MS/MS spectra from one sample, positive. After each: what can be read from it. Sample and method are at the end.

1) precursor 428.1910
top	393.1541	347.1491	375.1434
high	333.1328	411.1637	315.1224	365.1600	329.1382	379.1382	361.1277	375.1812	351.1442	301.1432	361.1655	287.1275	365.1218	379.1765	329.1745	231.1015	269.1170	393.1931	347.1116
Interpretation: No confident match or formula. Elutes at 341 s.

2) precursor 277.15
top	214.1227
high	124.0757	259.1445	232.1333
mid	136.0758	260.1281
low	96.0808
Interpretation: No annotation. Elutes at 341 s.

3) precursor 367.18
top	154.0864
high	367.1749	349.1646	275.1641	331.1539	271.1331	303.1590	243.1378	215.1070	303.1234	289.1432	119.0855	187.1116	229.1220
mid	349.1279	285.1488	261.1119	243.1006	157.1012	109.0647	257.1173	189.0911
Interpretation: Small ions: 157.1012 C12H13+, 154.0864 C8H12NO2+, 119.0855 C9H11+, 109.0647 C7H9O+. Elutes at 344 s.

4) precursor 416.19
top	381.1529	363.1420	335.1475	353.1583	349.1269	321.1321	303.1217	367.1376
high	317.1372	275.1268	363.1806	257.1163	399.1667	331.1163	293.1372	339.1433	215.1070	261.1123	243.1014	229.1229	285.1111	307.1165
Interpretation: No confident match or formula. Elutes at 343 s.

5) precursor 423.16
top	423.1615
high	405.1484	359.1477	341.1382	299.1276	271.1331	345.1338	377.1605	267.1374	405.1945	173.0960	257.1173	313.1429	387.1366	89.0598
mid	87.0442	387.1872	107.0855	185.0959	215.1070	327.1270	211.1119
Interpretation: Likely calcium adduct ion: CaC16H33NO7S+. Estimated probability 0.52. Elutes at 347 s.

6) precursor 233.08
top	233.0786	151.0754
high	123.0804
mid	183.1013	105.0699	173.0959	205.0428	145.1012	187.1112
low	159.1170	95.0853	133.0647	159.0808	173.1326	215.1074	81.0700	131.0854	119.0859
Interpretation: Small ions: 145.1012 C11H13+, 123.0804 C8H11O+, 105.0699 C8H9+, 95.0853 C7H11+, 81.0700 C6H9+. Elutes at 343 s.

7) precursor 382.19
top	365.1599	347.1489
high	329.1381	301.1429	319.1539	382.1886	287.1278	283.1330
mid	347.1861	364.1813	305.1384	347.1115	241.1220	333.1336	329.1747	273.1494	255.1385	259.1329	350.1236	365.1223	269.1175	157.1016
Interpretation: Likely metal adduct ion. Estimated probability 0.83. Elutes at 340 s.

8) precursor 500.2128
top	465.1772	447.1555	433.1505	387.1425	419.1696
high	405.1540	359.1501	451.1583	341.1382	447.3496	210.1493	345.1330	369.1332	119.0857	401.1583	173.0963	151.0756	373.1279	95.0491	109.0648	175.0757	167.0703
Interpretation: Small ions: 151.0756 C9H11O2+, 119.0857 C9H11+, 109.0648 C7H9O+, 95.0491 C6H7O+. Elutes at 346 s.

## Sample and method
Source given for the study: environmental samples
Acquired on: Q Exactive
Study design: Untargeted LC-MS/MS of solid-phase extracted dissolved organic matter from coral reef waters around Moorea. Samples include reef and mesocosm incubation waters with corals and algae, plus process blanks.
Setting: coral reef, Moorea
Extract: solid-phase extraction (PPL)
Material: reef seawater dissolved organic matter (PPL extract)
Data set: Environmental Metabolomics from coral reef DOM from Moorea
